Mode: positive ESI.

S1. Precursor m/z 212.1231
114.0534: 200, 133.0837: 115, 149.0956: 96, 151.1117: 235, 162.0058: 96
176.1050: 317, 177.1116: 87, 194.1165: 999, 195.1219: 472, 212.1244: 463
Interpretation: No confident formula. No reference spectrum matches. It comes off at 1.7 min.

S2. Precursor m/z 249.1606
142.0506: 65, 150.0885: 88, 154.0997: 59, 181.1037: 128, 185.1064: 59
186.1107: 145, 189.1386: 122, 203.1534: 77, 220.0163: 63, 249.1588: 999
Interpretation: Mass differences fit CH2O2 to 203.1534, C2H4O2 to 189.1386. No confident formula. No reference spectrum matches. It comes off at 2.2 min.

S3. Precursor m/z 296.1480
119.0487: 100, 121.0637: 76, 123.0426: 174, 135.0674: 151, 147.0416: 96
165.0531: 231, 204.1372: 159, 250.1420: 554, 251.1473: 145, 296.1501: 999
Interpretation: Mass differences fit CH2O2 to 250.1420. Candidate ion formulas, none certain: C15H22NO5+ 0.87. Top candidate: [M+H]+ of C15H21NO5. Assuming C15H22NO5+: peaks explained: 250.1420 C14H20NO3+, 204.1372 C13H18NO+, 165.0531 C9H9O3+, 123.0426 C7H7O2+, 121.0637 C8H9O+, 119.0487 C8H7O+. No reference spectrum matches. It comes off at 2.0 min.

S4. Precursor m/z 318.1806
134.0605: 47, 160.1123: 294, 177.1378: 370 C11H17N2+ (loss of C6H7NO3), 186.0927: 41, 187.1196: 78
188.1044: 80, 205.1324: 999 C12H17N2O+ (loss of C5H7NO2), 206.1361: 109, 316.1767: 49, 318.1783: 77 C17H24N3O3+ precursor
Interpretation: Ion formula probably C17H24N3O3+. It comes off at 2.5 min.

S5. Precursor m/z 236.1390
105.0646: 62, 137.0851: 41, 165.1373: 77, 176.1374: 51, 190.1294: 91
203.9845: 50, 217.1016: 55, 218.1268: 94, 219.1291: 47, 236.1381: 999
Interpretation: C12H18N3O2+; most likely C12H17N3O2 as [M+H]+. No structure assigned. It comes off at 2.2 min.

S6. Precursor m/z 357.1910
145.0747: 224 C9H9N2+, 158.0599: 459 C10H8NO+ (loss of C9H17N3O2), 196.1435: 652 C10H18N3O+ (loss of C9H7NO2), 204.1106: 164, 216.1497: 129 C15H20O+•
222.1232: 348, 227.1162: 999 C14H15N2O+ (loss of C5H10N2O2), 228.1178: 129, 240.1347: 303 C14H16N4+•, 244.1437: 930 C14H18N3O+ (loss of C5H7NO2)
Interpretation: C19H25N4O3+; most likely C19H24N4O3 as [M+H]+. No structure assigned. It comes off at 2.5 min.

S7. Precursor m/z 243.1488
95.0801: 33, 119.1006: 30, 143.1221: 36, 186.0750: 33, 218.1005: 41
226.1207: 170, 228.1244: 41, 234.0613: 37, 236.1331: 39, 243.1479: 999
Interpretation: [M+H]+ of C15H18N2O; best candidate, uncertain: Huperzine A, CC=C1C2C=C(C)CC1(N)c1ccc(O)nc1C2. It comes off at 3.2 min.

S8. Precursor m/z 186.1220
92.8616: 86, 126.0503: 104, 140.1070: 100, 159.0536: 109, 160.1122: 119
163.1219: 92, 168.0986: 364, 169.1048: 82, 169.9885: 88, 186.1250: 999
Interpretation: No confident formula. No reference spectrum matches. It comes off at 2.6 min.

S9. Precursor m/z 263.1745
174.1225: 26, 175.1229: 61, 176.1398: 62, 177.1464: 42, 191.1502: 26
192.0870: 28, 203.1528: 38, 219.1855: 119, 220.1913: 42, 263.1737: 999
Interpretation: Composition C15H23N2O2+; not identified further. A better scan would help confirm this. It comes off at 2.3 min.

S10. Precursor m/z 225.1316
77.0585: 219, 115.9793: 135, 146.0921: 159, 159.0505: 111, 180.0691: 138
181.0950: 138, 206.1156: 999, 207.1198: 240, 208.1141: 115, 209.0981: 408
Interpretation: Ion formula probably C12H18NO3+. What was isolated is the M+1 isotope of that ion. It comes off at 1.6 min.

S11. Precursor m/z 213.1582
128.0698: 27 C6H10NO2+ (loss of C5H11N), 140.0755: 31, 153.0372: 49, 181.0289: 54, 189.0947: 27
194.1158: 63, 195.1177: 99, 196.1311: 331 C11H18NO2+ (loss of NH3), 197.1332: 31, 213.1591: 999 C11H21N2O2+ precursor
Interpretation: Ion formula probably C11H21N2O2+. A better scan would help confirm this. It comes off at 1.9 min.

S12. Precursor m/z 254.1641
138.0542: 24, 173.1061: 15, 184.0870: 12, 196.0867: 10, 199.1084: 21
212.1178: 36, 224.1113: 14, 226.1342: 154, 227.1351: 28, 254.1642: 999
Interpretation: Ion formula probably C16H20N3+. It comes off at 3.2 min.

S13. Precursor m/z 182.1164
84.0797: 52 C5H10N+ (loss of C5H6O2), 112.1102: 38, 126.0873: 16, 136.0580: 13, 154.1216: 162 C9H16NO+ (loss of CO)
155.1276: 16, 164.1062: 19 C10H14NO+ (loss of H2O), 165.0877: 25, 175.0973: 14, 182.1160: 999 C10H16NO2+ precursor
Interpretation: Ion formula probably C10H16NO2+. It comes off at 3.1 min.

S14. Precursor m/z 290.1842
88.9565: 74, 122.0557: 96, 172.1149: 74, 176.1054: 518 C11H14NO+ (loss of C5H10N2O), 193.0997: 90 C15H13+ (loss of CH11N3O2)
193.1331: 999 C11H17N2O+ (loss of C5H7NO), 194.1375: 217, 195.1412: 90, 218.1336: 88, 290.1844: 557 C16H24N3O2+ precursor
Interpretation: C16H24N3O2+; most likely C16H23N3O2 as [M+H]+. No structure assigned. A better scan would help confirm this. It comes off at 2.3 min.

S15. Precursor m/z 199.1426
84.0792: 37, 85.0643: 39 C5H9O+ (loss of C5H10N2O), 98.9773: 34, 128.0701: 40 C6H10NO2+ (loss of C4H9N), 151.0957: 30
153.1022: 66, 182.1170: 526 C10H16NO2+ (loss of NH3), 183.1145: 33, 185.0182: 29, 199.1426: 999 C10H19N2O2+ precursor
Interpretation: Ion formula probably C10H19N2O2+. A better scan would help confirm this. It comes off at 0.9 min.

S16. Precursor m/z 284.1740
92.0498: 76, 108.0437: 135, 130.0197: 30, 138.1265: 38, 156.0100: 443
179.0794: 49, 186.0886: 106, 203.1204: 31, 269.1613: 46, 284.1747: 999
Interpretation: Low-mass fragments fit 138.1265 C9H16N+, 108.0437 C6H6NO+. No confident formula. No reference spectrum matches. It comes off at 3.0 min.

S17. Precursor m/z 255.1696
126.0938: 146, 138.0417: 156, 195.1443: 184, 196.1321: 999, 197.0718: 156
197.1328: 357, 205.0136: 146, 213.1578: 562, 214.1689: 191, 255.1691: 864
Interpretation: C13H23N2O3+; most likely C13H22N2O3 as [M+H]+. No structure assigned. It comes off at 2.9 min.

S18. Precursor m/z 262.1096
87.0255: 108 C4H7S+ (loss of C7H13NO4), 115.0200: 83 C5H7OS+ (loss of C6H13NO3), 130.0851: 933 C6H12NO2+ (loss of C5H8O2S), 132.0913: 92, 142.0828: 62
188.0898: 218 C8H14NO4+ (loss of C3H6S), 216.1067: 414, 220.0210: 74, 244.0938: 80, 262.1087: 999 C11H20NO4S+ precursor
Interpretation: Ion formula probably C11H20NO4S+. A better scan would help confirm this. It comes off at 3.2 min.
Chance of each structure for C11H19NO4S [M+H]+: CCOC(=O)CC1(C)NC(C(=O)O)C(C)(C)S1, p=0.12 | something else, p=0.88

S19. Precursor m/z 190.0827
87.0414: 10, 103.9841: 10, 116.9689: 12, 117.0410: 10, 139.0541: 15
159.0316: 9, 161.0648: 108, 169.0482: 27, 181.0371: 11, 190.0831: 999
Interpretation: No confident formula. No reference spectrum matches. It comes off at 2.6 min.

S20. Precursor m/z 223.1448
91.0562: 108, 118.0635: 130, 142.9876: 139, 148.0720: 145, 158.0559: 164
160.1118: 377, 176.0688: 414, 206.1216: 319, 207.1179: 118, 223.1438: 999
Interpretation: Low-mass fragments fit 160.1118 C11H14N+. No confident formula. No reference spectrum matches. It comes off at 1.3 min.

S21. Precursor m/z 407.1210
130.9767: 171 C4FO4+, 150.9708: 167, 170.9952: 528, 189.0071: 710, 191.0055: 124 C6H2F3N2O2+
207.0167: 419, 233.0097: 147, 289.0609: 999 C14H10FN2O4+ (loss of C6H8F2), 291.0431: 122 C15H9F2O4+ (loss of C5H9FN2), 307.0636: 233 C15H11F2NO4+•
Interpretation: Ion formula probably C20H18F3N2O4+. It comes off at 0.8 min.

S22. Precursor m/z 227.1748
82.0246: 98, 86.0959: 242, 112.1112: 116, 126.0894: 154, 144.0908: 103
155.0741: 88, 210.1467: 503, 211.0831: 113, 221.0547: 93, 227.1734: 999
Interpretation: Composition C12H23N2O2+; not identified further. It comes off at 2.4 min.

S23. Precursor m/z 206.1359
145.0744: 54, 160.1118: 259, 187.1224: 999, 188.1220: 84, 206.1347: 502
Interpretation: No confident formula. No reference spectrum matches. It comes off at 2.4 min.

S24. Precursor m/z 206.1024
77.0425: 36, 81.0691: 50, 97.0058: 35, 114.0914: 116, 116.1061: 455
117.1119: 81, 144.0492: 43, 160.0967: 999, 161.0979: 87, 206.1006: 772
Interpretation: Mass differences fit CH2O2 to 160.0967. Low-mass fragments fit 114.0914 C6H12NO+. No confident formula. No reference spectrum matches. It comes off at 0.7 min.

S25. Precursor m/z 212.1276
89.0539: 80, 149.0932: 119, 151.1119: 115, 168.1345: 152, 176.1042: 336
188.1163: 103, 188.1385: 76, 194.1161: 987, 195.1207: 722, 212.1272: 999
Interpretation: C11H18NO3+; most likely C11H17NO3 as [M+H]+. No structure assigned. It comes off at 1.7 min.

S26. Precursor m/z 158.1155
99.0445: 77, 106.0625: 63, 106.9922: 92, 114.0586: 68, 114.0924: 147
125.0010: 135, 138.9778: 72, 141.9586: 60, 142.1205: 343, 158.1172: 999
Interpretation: No confident formula. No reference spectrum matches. It comes off at 0.8 min.

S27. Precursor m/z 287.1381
241.1315: 720 C15H17N2O+ (loss of CH2O2), 242.1352: 117, 287.1388: 999 C16H19N2O3+ precursor
Interpretation: C16H19N2O3+; most likely C16H18N2O3 as [M+H]+. No structure assigned. It comes off at 3.2 min.

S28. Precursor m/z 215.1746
116.0998: 105, 128.1117: 78, 151.9328: 81, 156.0988: 128, 176.0735: 76
176.1240: 83, 198.1476: 668 C11H20NO2+ (loss of NH3), 199.1556: 95, 205.1369: 76, 215.1742: 999 C11H23N2O2+ precursor
Interpretation: Ion formula probably C11H23N2O2+. It comes off at 2.1 min.

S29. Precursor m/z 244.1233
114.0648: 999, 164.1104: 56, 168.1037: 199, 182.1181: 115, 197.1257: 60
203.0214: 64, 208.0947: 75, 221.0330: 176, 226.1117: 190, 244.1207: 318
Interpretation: Mass differences fit H2O to 226.1117. No confident formula. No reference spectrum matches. It comes off at 1.3 min.

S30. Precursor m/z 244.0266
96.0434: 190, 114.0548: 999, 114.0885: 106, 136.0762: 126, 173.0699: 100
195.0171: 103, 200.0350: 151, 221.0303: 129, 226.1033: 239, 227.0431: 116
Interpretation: Mass differences fit CO2 to 200.0350. Low-mass fragments fit 114.0548 C5H8NO2+. No confident formula. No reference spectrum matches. It comes off at 1.6 min.

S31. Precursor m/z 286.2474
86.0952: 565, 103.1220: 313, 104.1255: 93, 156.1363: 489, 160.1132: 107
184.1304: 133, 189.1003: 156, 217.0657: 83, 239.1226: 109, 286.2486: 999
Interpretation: Low-mass fragments fit 103.1220 C5H15N2+, 86.0952 C5H12N+. No confident formula. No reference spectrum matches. It comes off at 2.8 min.

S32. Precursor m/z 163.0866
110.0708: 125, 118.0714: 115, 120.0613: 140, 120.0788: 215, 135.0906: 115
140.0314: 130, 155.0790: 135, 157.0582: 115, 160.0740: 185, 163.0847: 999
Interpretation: Ion formula probably C9H11N2O+. It comes off at 1.0 min.

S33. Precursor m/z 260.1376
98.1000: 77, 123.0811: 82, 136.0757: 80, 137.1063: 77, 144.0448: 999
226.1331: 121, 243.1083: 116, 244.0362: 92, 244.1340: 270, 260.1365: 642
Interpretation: Composition C14H18N3O2+; not identified further. A better scan would help confirm this. It comes off at 2.9 min.

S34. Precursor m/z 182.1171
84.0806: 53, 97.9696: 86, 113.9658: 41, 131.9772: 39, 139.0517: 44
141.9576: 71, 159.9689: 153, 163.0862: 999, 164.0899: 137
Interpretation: Ion formula probably C10H16NO2+. It comes off at 1.1 min.

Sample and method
Species: Homo sapiens
Acquired on: maXis
Study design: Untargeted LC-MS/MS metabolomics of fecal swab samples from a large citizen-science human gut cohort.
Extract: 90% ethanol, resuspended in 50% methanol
Material: feces
Clinical group: unhealthy (not otherwise specified)
Data set: AmericanGut3K dataset
